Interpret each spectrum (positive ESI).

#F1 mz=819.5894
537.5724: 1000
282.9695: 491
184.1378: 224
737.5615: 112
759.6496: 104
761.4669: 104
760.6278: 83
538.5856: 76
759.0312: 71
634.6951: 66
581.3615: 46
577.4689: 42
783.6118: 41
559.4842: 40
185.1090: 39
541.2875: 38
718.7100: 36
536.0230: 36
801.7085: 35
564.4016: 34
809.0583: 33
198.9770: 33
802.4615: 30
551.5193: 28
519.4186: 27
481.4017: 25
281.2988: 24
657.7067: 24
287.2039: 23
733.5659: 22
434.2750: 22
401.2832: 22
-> Probably PS 37:2, C43H80NO10P, as [M+NH4]+. Another ion of the same compound would help confirm this. Confidence 0.82. Retention 17.8 min.
Assigned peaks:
  m/z 537.5724 C35H73N2O+

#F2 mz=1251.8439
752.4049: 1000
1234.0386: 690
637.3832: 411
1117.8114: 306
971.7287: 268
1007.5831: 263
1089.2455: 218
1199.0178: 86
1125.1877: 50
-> Tentative composition C63H112N12NaO12+. Another ion of the same compound would help confirm this. Confidence 0.64. Retention 17.0 min.
Assigned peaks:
  m/z 752.4049 C30H55N11NaO10+
  m/z 1007.5831 C50H80N8NaO12+

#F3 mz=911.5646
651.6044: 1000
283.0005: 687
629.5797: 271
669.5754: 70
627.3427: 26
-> Ion C47H85NaO13P+, likely [M+Na]+ of C47H85O13P; structure open. This scan alone may not settle the call. Confidence 0.76. Retention 18.1 min.

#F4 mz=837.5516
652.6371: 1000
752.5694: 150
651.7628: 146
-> Tentative composition C46H79NO10P+. What was isolated is the M+1 isotope of that ion. Retention 17.0 min.

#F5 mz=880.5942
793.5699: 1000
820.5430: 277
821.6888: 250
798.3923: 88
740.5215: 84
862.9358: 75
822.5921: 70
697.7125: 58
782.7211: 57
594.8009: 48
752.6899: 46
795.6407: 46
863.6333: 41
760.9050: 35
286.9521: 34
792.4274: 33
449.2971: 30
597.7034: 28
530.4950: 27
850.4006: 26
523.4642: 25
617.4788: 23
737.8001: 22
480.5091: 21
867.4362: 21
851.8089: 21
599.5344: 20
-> Tentative composition C45H87NO13P+. Retention 17.5 min.

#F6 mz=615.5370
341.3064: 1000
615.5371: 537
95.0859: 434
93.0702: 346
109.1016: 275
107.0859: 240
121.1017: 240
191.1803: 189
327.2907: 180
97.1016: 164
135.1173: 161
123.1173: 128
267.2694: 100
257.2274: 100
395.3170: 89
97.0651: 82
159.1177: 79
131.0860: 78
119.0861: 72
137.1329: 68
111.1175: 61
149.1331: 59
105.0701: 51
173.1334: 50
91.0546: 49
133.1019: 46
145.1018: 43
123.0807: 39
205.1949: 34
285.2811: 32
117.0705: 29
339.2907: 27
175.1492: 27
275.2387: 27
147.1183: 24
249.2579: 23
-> Tentative composition C40H71O4+. Class: Glycerolipids. Confidence 0.87. Retention 17.7 min.
Assigned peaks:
  m/z 91.0546 C7H7+
  m/z 93.0702 C7H9+
  m/z 95.0859 C7H11+
  m/z 97.0651 C6H9O+
  m/z 97.1016 C7H13+
  m/z 105.0701 C8H9+
  m/z 107.0859 C8H11+
  m/z 109.1016 C8H13+
  m/z 111.1175 C8H15+
  m/z 119.0861 C9H11+
  m/z 121.1017 C9H13+
  m/z 123.1173 C9H15+
  m/z 131.0860 C10H11+
  m/z 133.1019 C10H13+
  m/z 135.1173 C10H15+
  m/z 137.1329 C10H17+
  m/z 145.1018 C11H13+
  m/z 149.1331 C11H17+
  m/z 159.1177 C12H15+
  m/z 173.1334 C13H17+
  m/z 191.1803 C14H23+
  m/z 257.2274 C19H29+
  m/z 267.2694 C18H35O+
  m/z 327.2907 C20H39O3+
  m/z 341.3064 C21H41O3+
  m/z 395.3170 C24H43O4+
  m/z 615.5371 C40H71O4+ precursor

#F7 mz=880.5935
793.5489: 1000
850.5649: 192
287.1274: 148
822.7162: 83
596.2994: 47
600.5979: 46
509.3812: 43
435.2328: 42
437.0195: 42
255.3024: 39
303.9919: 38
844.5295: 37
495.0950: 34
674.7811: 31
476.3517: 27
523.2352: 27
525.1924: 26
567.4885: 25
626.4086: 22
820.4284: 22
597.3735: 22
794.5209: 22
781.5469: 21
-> Tentative composition C45H87NO13P+. Retention 17.1 min.

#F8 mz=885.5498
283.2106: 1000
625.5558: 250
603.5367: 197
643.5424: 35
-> Tentative composition C45H83NaO13P+. Much of the strong signal is not assigned to this ion. Retention 17.1 min.

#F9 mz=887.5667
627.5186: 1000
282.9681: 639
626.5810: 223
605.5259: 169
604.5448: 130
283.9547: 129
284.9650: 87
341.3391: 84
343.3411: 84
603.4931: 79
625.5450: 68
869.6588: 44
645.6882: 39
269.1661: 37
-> Probably PI 38:4, C47H83O13P, as [M+H]+. This scan alone may not settle the call. Confidence 0.71. Retention 17.2 min.
Assigned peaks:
  m/z 284.9650 C6H6O11P+
  m/z 603.4931 C38H68O3P+
  m/z 604.5448 C39H72O4+•
  m/z 625.5450 C38H73O6+
  m/z 627.5186 C44H67O2+

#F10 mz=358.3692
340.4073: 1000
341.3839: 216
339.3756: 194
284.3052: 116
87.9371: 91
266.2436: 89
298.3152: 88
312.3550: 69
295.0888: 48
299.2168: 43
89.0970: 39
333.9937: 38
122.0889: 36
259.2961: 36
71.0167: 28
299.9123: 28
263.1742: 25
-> Composition C22H48NO2+; not identified further. Retention 17.7 min.

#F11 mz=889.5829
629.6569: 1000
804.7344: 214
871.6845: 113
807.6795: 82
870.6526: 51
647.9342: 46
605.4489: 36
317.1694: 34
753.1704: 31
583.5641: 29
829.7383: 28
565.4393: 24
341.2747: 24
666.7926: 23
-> Tentative composition C47H86O13P+. This scan alone may not settle the call. Retention 18.1 min.

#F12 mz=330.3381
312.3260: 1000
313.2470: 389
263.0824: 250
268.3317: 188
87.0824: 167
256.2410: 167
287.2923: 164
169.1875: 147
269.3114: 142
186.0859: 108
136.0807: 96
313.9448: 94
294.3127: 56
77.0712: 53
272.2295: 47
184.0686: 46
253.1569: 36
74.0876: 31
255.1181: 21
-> Composition C20H44NO2+; not identified further. Retention 17.8 min.

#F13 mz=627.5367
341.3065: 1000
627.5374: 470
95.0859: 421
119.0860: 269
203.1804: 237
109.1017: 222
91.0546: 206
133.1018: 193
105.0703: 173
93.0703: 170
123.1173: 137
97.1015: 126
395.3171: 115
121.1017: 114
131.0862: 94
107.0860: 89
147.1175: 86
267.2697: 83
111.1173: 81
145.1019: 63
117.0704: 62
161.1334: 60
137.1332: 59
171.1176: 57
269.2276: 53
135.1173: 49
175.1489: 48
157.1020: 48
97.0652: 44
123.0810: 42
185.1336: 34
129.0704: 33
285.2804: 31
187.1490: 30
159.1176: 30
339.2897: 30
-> Tentative composition C41H71O4+. Retention 17.4 min.
Assigned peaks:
  m/z 91.0546 C7H7+
  m/z 93.0703 C7H9+
  m/z 95.0859 C7H11+
  m/z 97.0652 C6H9O+
  m/z 97.1015 C7H13+
  m/z 105.0703 C8H9+
  m/z 107.0860 C8H11+
  m/z 109.1017 C8H13+
  m/z 111.1173 C8H15+
  m/z 117.0704 C9H9+
  m/z 119.0860 C9H11+
  m/z 121.1017 C9H13+
  m/z 123.0810 C8H11O+
  m/z 123.1173 C9H15+
  m/z 131.0862 C10H11+
  m/z 133.1018 C10H13+
  m/z 135.1173 C10H15+
  m/z 137.1332 C10H17+
  m/z 145.1019 C11H13+
  m/z 147.1175 C11H15+
  m/z 157.1020 C12H13+
  m/z 161.1334 C12H17+
  m/z 171.1176 C13H15+
  m/z 175.1489 C13H19+
  m/z 203.1804 C15H23+
  m/z 267.2697 C18H35O+
  m/z 269.2276 C20H29+
  m/z 341.3065 C21H41O3+
  m/z 395.3171 C24H43O4+
  m/z 627.5374 C41H71O4+ precursor

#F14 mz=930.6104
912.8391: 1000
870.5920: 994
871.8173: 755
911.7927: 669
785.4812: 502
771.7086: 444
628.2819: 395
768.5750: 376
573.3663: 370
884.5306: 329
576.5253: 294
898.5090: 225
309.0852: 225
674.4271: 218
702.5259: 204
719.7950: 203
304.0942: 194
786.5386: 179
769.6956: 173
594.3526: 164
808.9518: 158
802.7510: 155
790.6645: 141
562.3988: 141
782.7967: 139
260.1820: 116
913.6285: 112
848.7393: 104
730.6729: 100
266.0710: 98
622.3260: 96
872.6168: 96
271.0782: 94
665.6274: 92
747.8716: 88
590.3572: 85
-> Tentative composition C49H89NO13P+. Retention 17.5 min.

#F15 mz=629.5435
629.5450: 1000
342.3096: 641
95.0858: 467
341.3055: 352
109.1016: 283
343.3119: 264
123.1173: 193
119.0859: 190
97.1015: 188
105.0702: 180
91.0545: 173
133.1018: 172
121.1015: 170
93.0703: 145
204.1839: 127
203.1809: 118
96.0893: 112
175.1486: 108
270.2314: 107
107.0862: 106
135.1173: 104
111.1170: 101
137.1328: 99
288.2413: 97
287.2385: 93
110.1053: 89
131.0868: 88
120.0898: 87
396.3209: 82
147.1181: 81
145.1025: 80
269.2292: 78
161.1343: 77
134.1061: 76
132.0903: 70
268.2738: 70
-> Small ions: 137.1328 C10H17+, 135.1173 C10H15+, 133.1018 C10H13+, 123.1173 C9H15+, 121.1015 C9H13+, 119.0859 C9H11+, 111.1170 C8H15+, 109.1016 C8H13+, 107.0862 C8H11+, 105.0702 C8H9+, 97.1015 C7H13+, 95.0858 C7H11+, 93.0703 C7H9+, 91.0545 C7H7+. Retention 17.3 min.

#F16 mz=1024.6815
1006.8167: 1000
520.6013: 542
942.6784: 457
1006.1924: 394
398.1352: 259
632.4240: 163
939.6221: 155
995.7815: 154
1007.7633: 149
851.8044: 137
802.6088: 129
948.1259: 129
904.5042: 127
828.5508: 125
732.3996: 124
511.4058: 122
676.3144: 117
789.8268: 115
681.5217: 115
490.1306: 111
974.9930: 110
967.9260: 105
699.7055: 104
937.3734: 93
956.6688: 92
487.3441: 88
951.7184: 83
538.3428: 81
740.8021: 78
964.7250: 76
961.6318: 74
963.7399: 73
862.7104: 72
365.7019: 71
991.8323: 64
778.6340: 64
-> Tentative composition C52H98NO18+. This scan alone may not settle the call. Retention 17.9 min.

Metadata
Source: Homo sapiens
Mass spectrometer: LTQ Orbitrap Velos
Material: cells
Treatment: viral protein NSP13 plasmid
Strain: HEK293T
Time: 48 h
Dataset: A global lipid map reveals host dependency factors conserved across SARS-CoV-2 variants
